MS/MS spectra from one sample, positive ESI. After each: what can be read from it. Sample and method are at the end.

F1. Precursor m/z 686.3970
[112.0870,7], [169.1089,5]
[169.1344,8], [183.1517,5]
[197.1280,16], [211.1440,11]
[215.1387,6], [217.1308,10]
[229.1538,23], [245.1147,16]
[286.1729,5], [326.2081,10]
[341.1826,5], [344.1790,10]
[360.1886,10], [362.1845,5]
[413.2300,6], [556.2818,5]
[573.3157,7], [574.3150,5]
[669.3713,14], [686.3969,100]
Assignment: [M+H]+ of C33H51N9O7; a weak lead is CCC(C)C(NC(=O)C1CCCN1C(=O)C(Cc1ccccc1)NC(=O)C1CCCN1C(=O)CNC(=O)C(N)CCCNC(=N)N)C(=O)O or something close to it. Class: Polypeptides. A better scan would help confirm this. Confidence 0.59. tR 3.6 min.
Peak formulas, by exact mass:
- 686.3969 = C33H52N9O7+ precursor
- 669.3713 = C33H49N8O7+ loss of NH3
- 217.1308 = C8H17N4O3+
- 169.1344 = C9H17N2O+
- 169.1089 = C7H13N4O+
- 112.0870 = C5H10N3+
Possible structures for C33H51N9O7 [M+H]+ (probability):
- CCC(C)C(NC(=O)C1CCCN1C(=O)C(Cc1ccccc1)NC(=O)C1CCCN1C(=O)CNC(=O)C(N)CCCNC(=N)N)C(=O)O 0.59
- none of these 0.41

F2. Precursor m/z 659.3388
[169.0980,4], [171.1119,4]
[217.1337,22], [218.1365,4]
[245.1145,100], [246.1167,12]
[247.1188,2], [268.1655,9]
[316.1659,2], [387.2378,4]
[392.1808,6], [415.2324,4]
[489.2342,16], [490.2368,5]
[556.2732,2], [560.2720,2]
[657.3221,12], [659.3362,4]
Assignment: Likely CC(NC(=O)C(N)C(C)C)C(=O)N1CCCC1C(=O)NC(Cc1ccccc1)C(=O)N1CCCC1C(=O)NC(CCC(=O)O)C(=O)O or a close isomer (C32H46N6O9, [M+H]+). Class: Carboxylic acids and derivatives. Confidence 0.80. tR 3.2 min.
Peak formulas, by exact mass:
- 659.3362 = C32H47N6O9+ precursor
- 268.1655 = C13H22N3O3+
- 217.1337 = C13H17N2O+
- 171.1119 = C8H15N2O2+
Possible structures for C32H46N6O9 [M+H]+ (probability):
- CC(NC(=O)C(N)C(C)C)C(=O)N1CCCC1C(=O)NC(Cc1ccccc1)C(=O)N1CCCC1C(=O)NC(CCC(=O)O)C(=O)O 0.80
- none of these 0.20

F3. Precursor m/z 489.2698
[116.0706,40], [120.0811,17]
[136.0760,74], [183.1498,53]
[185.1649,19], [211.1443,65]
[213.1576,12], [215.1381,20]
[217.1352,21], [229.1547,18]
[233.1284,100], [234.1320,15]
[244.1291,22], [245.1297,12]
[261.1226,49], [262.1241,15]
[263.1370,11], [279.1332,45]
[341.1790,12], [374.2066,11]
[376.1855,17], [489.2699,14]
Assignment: [M+H]+ of C25H36N4O6; a weak lead is CC(C)CC(N)C(=O)N1CCCC1C(=O)NC(Cc1ccc(O)cc1)C(=O)N1CCCC1C(=O)O or something close to it. Class: Polypeptides. Confidence 0.52. tR 3.2 min.
Peak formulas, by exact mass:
- 489.2699 = C25H37N4O6+ precursor
- 376.1855 = C19H26N3O5+
- 374.2066 = C20H28N3O4+
- 245.1297 = C14H17N2O2+
- 244.1291 = C10H18N3O4+
- 233.1284 = C13H17N2O2+
- 229.1547 = C11H21N2O3+
- 217.1352 = C13H17N2O+
- 215.1381 = C10H19N2O3+
- 213.1576 = C11H21N2O2+
- 211.1443 = C11H19N2O2+
- 185.1649 = C10H21N2O+
- 183.1498 = C10H19N2O+
- 136.0760 = C8H10NO+
- 120.0811 = C8H10N+
- 116.0706 = C5H10NO2+
Possible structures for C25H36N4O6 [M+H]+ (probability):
- CC(C)CC(N)C(=O)N1CCCC1C(=O)NC(Cc1ccc(O)cc1)C(=O)N1CCCC1C(=O)O 0.34
- CCC(C)C(N)C(=O)N1CCCC1C(=O)NC(Cc1ccc(O)cc1)C(=O)N1CCCC1C(=O)O (in silico) 0.06
- none of these 0.60

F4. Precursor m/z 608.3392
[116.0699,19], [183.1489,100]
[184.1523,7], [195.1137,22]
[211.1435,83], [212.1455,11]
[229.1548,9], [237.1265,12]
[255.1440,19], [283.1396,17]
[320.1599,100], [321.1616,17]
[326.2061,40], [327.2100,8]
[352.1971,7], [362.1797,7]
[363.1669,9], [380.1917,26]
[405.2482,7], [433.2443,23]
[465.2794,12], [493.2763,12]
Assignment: C28H46N7O8+; most likely C28H45N7O8 as [M+H]+. No structure assigned. Confidence 0.86. tR 3.6 min.
Peak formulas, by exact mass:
- 465.2794 = C22H37N6O5+
- 237.1265 = C17H17O+
- 229.1548 = C11H21N2O3+
- 211.1435 = C11H19N2O2+
- 195.1137 = C10H15N2O2+
- 183.1489 = C10H19N2O+

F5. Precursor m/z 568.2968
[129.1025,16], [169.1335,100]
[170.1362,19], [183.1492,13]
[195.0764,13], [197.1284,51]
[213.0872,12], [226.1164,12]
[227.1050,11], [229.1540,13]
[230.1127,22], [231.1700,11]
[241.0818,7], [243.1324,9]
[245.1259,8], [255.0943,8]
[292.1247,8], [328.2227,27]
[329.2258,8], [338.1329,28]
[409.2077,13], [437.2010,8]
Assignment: C26H42N5O9+; most likely C26H41N5O9 as [M+H]+. No structure assigned. Class: Polypeptides. Confidence 0.77. tR 3.4 min.
Peak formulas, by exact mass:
- 437.2010 = C20H29N4O7+
- 292.1247 = C9H18N5O6+
- 241.0818 = C10H13N2O5+
- 231.1700 = C11H23N2O3+
- 230.1127 = C9H16N3O4+
- 229.1540 = C11H21N2O3+
- 213.0872 = C9H13N2O4+
- 197.1284 = C10H17N2O2+
- 195.0764 = C9H11N2O3+
- 183.1492 = C10H19N2O+
- 169.1335 = C9H17N2O+
- 129.1025 = C6H13N2O+

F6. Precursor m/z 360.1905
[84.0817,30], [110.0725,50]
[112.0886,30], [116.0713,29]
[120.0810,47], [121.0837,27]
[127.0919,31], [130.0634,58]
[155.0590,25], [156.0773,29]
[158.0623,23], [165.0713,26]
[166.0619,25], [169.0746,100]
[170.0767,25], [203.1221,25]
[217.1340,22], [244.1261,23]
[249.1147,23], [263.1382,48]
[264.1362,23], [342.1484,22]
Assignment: By mass alone: 116.0713 C5H10NO2+, 84.0817 C5H10N+. Often a marker: 84.0817 (lysine or pipecolate immonium); isomers are possible. No confident formula. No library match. tR 3.6 min.

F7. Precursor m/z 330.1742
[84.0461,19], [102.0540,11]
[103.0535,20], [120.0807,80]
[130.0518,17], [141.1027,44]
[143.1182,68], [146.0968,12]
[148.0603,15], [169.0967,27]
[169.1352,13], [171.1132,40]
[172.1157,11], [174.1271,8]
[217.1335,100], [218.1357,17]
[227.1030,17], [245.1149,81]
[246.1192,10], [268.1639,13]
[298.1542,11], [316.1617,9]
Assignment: By mass alone: 102.0540 C4H8NO2+, 84.0461 C4H6NO+. Often a marker: 84.0461 (glutamate or glutamine fragment); isomers are possible. No confident formula. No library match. tR 3.2 min.

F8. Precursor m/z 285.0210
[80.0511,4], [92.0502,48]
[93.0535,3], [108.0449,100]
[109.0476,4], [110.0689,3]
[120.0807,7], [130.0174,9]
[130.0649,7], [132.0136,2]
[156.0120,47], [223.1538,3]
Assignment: Likely Sulfachloropyridazine, Nc1ccc(S(=O)(=O)Nc2ccc(Cl)nn2)cc1 (C10H9ClN4O2S, [M+H]+). Class: Benzene and substituted derivatives. Confidence 0.86. tR 3.3 min.
Peak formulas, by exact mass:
- 156.0120 = C6H6NO2S+ (piece *S(=O)(=O)c1ccc(N)cc1)
- 130.0649 = C9H8N+
- 130.0174 = C4H5ClN3+ (piece *Nc1ccc(Cl)nn1)
- 120.0807 = C8H10N+
- 108.0449 = C6H6NO+
- 92.0502 = C6H6N+ (piece *c1ccc(N)cc1)
- 80.0511 = C5H6N+
Possible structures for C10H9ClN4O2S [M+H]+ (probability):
- Sulfachloropyridazine, Nc1ccc(S(=O)(=O)Nc2ccc(Cl)nn2)cc1 0.86
- Sulfaclozine, Nc1ccc(S(=O)(=O)Nc2cncc(Cl)n2)cc1 0.04
- none of these 0.10

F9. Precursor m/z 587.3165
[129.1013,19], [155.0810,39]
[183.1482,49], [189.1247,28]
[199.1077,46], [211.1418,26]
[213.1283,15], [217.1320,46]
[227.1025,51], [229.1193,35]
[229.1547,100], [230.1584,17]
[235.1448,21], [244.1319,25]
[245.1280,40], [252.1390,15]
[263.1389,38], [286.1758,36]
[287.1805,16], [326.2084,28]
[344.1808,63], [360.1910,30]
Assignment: C29H43N6O7+; most likely C29H42N6O7 as [M+H]+. No structure assigned. Class: Polypeptides. A better scan would help confirm this. Confidence 0.90. tR 3.6 min.
Peak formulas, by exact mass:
- 344.1808 = C15H26N3O6+
- 286.1758 = C13H24N3O4+
- 263.1389 = C14H19N2O3+
- 252.1390 = C17H18NO+
- 245.1280 = C14H17N2O2+
- 235.1448 = C13H19N2O2+
- 229.1547 = C11H21N2O3+
- 199.1077 = C9H15N2O3+
- 189.1247 = C8H17N2O3+
- 183.1482 = C10H19N2O+
- 155.0810 = C7H11N2O2+
- 129.1013 = C6H13N2O+

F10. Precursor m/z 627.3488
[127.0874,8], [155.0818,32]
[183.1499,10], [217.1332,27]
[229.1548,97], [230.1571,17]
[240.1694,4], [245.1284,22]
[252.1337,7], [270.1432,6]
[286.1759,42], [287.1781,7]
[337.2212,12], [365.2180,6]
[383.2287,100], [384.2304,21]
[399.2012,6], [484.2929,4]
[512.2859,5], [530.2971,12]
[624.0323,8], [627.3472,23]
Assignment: Likely Isoleucine, L-prolyl-phenylalanyl-prolylglycyl-prolyl-, CCC(C)C(NC(=O)C1CCCN1C(=O)CNC(=O)C1CCCN1C(=O)C(Cc1ccccc1)NC(=O)C1CCCN1)C(=O)O or a close isomer (C32H46N6O7, [M+H]+). Class: Polypeptides. Confidence 0.70. tR 3.6 min.
Peak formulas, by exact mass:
- 627.3472 = C32H47N6O7+ precursor
- 530.2971 = C27H40N5O6+ loss of C5H7NO
- 512.2859 = C27H38N5O5+
- 286.1759 = C13H24N3O4+
- 252.1337 = C12H18N3O3+
- 245.1284 = C14H17N2O2+
- 229.1548 = C11H21N2O3+
- 217.1332 = C13H17N2O+
- 183.1499 = C10H19N2O+
- 155.0818 = C7H11N2O2+
- 127.0874 = C6H11N2O+
Possible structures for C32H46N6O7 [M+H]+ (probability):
- Isoleucine, L-prolyl-phenylalanyl-prolylglycyl-prolyl-, CCC(C)C(NC(=O)C1CCCN1C(=O)CNC(=O)C1CCCN1C(=O)C(Cc1ccccc1)NC(=O)C1CCCN1)C(=O)O 0.70
- CC(C)CC(NC(=O)C1CCCN1C(=O)CNC(=O)C1CCCN1C(=O)C(Cc1ccccc1)NC(=O)C1CCCN1)C(=O)O (in silico) 0.03
- none of these 0.27

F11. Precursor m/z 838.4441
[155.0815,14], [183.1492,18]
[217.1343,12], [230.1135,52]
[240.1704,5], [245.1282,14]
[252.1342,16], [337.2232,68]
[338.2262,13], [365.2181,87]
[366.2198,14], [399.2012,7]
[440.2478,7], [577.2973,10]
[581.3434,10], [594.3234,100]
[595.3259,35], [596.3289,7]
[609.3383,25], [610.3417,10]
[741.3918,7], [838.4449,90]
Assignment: [M+H]+ of C41H59N9O10; a weak lead is CCC(C)C(NC(=O)C1CCCN1C(=O)CNC(=O)C1CCCN1C(=O)C(Cc1ccccc1)NC(=O)C1CCCN1)C(=O)N1CCCC1C(=O)NC(CC(N)=O)C(=O)O or something close to it. Class: Peptidomimetics. Confidence 0.52. tR 3.5 min.
Peak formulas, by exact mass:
- 838.4449 = C41H60N9O10+ precursor
- 741.3918 = C36H53N8O9+ loss of C5H7NO
- 217.1343 = C13H17N2O+
- 183.1492 = C10H19N2O+
- 155.0815 = C7H11N2O2+
Possible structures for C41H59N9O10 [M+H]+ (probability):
- CCC(C)C(NC(=O)C1CCCN1C(=O)CNC(=O)C1CCCN1C(=O)C(Cc1ccccc1)NC(=O)C1CCCN1)C(=O)N1CCCC1C(=O)NC(CC(N)=O)C(=O)O 0.52
- CC(C)CC(NC(=O)C1CCCN1C(=O)CNC(=O)C1CCCN1C(=O)C(Cc1ccccc1)NC(=O)C1CCCN1)C(=O)N1CCCC1C(=O)NC(CC(N)=O)C(=O)O (in silico) 0.05
- none of these 0.43

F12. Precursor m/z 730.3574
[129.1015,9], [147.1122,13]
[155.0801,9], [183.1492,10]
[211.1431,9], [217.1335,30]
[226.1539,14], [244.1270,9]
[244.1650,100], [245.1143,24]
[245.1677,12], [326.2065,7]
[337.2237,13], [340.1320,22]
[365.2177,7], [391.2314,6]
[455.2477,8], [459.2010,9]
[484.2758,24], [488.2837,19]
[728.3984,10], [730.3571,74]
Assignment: C35H52N7O8S+; most likely C35H51N7O8S as [M+H]+. No structure assigned. Class: Carboxylic acids and derivatives. A better scan would help confirm this. Confidence 0.85. tR 3.5 min.
Peak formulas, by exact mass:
- 730.3571 = C35H52N7O8S+ precursor
- 244.1650 = C11H22N3O3+
- 226.1539 = C11H20N3O2+
- 217.1335 = C13H17N2O+
- 211.1431 = C11H19N2O2+
- 183.1492 = C10H19N2O+
- 147.1122 = C6H15N2O2+
- 129.1015 = C6H13N2O+

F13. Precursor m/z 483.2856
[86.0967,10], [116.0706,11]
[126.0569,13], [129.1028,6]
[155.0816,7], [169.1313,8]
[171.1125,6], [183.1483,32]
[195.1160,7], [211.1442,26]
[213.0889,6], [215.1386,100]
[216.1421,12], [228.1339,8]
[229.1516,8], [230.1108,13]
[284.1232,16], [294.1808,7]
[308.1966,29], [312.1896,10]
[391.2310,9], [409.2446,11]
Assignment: By mass alone: 126.0569 C6H8NO2+, 116.0706 C5H10NO2+, 86.0967 C5H12N+. No confident formula. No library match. tR 3.5 min.

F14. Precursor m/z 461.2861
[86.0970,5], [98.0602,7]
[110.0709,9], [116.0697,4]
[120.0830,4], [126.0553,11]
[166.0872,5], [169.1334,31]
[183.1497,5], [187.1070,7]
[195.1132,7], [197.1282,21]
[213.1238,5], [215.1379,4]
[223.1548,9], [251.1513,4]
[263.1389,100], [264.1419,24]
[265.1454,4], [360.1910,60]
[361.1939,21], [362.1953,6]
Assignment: Candidate ion formulas, none certain: C22H41N2O8+ (score 0.12, explains 97%). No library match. tR 3.4 min.

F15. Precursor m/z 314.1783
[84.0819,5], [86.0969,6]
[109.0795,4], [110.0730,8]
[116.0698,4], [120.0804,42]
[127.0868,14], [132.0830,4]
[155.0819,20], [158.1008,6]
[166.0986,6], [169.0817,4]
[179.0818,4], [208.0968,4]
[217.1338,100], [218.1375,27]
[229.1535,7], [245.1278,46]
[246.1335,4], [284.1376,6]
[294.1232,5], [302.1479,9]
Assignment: By mass alone: 86.0969 C5H12N+, 84.0819 C5H10N+. No confident formula. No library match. tR 3.6 min.

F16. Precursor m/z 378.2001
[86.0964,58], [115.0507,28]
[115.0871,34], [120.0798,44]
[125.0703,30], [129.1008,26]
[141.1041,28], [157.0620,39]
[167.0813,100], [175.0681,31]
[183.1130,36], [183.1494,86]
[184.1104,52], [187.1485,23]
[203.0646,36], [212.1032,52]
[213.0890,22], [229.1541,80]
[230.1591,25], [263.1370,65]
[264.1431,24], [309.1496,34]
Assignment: By mass alone: 141.1041 C7H13N2O+, 115.0871 C5H11N2O+, 86.0964 C5H12N+. Often a marker: 86.0964 (leucine or isoleucine immonium); isomers are possible. No confident formula. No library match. tR 3.4 min.

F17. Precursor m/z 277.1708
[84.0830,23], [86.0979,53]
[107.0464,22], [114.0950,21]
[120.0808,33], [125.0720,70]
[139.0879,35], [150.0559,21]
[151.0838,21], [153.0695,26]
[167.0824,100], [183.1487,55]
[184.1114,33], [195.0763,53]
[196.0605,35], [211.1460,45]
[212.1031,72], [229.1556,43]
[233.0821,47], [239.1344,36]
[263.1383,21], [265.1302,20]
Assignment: By mass alone: 86.0979 C5H12N+. No confident formula. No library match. tR 3.2 min.

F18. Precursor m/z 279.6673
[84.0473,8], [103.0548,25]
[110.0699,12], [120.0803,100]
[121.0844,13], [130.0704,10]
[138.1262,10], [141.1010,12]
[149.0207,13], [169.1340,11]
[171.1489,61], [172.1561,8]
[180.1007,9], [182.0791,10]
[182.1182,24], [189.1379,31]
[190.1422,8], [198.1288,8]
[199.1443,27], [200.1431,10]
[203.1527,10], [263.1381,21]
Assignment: No confident formula. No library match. tR 3.6 min.

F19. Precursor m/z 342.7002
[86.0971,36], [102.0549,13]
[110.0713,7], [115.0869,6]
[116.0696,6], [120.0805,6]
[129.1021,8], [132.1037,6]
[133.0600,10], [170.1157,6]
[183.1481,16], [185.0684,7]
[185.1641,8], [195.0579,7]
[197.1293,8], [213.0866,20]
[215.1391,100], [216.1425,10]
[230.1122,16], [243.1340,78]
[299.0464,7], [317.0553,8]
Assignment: By mass alone: 132.1037 C6H14NO2+, 116.0696 C5H10NO2+, 115.0869 C5H11N2O+, 102.0549 C4H8NO2+, 86.0971 C5H12N+. Often a marker: 86.0971 (leucine or isoleucine immonium); isomers are possible. No confident formula. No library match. tR 3.3 min.

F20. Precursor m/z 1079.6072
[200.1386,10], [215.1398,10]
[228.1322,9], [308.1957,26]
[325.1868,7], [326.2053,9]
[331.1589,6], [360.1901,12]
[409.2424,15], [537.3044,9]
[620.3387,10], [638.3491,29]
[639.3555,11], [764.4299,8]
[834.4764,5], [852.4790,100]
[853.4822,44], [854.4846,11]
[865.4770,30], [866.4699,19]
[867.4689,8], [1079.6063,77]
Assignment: [M+H]+ of C49H82N12O15; a weak lead is CCC(C)C(NC(=O)C(N)CC(N)=O)C(=O)N1CCCC1C(=O)N1CCCC1C(=O)NC(CC(C)C)C(=O)NC(C(=O)NC(CCC(N)=O)C(=O)NC(C(=O)N1CCCC1C(=O)NC(C(=O)O)C(C)C)C(C)O)C(C)O or something close to it. Class: Polypeptides. Confidence 0.51. tR 3.5 min.
Peak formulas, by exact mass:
- 1079.6063 = C49H83N12O15+ precursor
- 215.1398 = C10H19N2O3+
Possible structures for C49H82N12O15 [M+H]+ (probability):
- CCC(C)C(NC(=O)C(N)CC(N)=O)C(=O)N1CCCC1C(=O)N1CCCC1C(=O)NC(CC(C)C)C(=O)NC(C(=O)NC(CCC(N)=O)C(=O)NC(C(=O)N1CCCC1C(=O)NC(C(=O)O)C(C)C)C(C)O)C(C)O 0.34
- CC(C)CC(NC(=O)C1CCCN1C(=O)C1CCCN1C(=O)C(CC(C)C)NC(=O)C(N)CC(N)=O)C(=O)NC(C(=O)NC(CCC(N)=O)C(=O)NC(C(=O)N1CCCC1C(=O)NC(C(=O)O)C(C)C)C(C)O)C(C)O (in silico) 0.03
- none of these 0.63

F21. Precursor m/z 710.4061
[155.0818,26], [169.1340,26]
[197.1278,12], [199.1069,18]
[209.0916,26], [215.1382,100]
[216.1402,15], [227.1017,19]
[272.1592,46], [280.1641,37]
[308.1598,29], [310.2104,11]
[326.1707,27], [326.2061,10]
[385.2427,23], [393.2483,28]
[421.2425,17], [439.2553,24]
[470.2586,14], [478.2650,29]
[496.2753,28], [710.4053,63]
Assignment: [M+H]+ of C33H55N7O10; a weak lead is CC(C)CC(NC(=O)C(NC(=O)C1CCCN1C(=O)C(N)CCC(=O)O)C(C)C)C(=O)NCC(=O)N1CCCC1C(=O)NC(C(=O)O)C(C)C or something close to it. Class: Polypeptides. Confidence 0.66. tR 3.4 min.
Peak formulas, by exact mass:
- 710.4053 = C33H56N7O10+ precursor
- 215.1382 = C10H19N2O3+
- 209.0916 = C10H13N2O3+
- 199.1069 = C9H15N2O3+
- 197.1278 = C10H17N2O2+
- 169.1340 = C9H17N2O+
- 155.0818 = C7H11N2O2+
Possible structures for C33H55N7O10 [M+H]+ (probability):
- CC(C)CC(NC(=O)C(NC(=O)C1CCCN1C(=O)C(N)CCC(=O)O)C(C)C)C(=O)NCC(=O)N1CCCC1C(=O)NC(C(=O)O)C(C)C 0.66
- none of these 0.34

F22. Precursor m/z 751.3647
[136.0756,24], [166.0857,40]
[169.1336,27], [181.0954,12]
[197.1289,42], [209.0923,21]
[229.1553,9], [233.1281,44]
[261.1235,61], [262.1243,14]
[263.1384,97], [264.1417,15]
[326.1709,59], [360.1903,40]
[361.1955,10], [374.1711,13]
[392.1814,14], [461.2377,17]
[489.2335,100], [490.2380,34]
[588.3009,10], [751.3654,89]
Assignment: Likely CC(C)C(NC(=O)C1CCCN1C(=O)C(N)Cc1ccc(O)cc1)C(=O)NC(CCC(=O)O)C(=O)N1CCCC1C(=O)NC(Cc1ccccc1)C(=O)O or a close isomer (C38H50N6O10, [M+H]+). Class: Carboxylic acids and derivatives. Confidence 0.77. tR 3.6 min.
Peak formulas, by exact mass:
- 751.3654 = C38H51N6O10+ precursor
- 263.1384 = C14H19N2O3+
- 261.1235 = C14H17N2O3+
- 233.1281 = C13H17N2O2+
- 229.1553 = C11H21N2O3+
- 209.0923 = C10H13N2O3+
- 197.1289 = C10H17N2O2+
- 169.1336 = C9H17N2O+
- 166.0857 = C9H12NO2+
- 136.0756 = C8H10NO+
Possible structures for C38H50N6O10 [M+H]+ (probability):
- CC(C)C(NC(=O)C1CCCN1C(=O)C(N)Cc1ccc(O)cc1)C(=O)NC(CCC(=O)O)C(=O)N1CCCC1C(=O)NC(Cc1ccccc1)C(=O)O 0.77
- none of these 0.23

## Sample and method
Source given for the study: environmental samples
Acquired on: maXis
Preparation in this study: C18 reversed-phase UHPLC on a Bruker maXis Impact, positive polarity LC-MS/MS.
Setting: cave
Material: bacterial isolate
Data set: Cave Bacteria Metabolic Profiling
Accession: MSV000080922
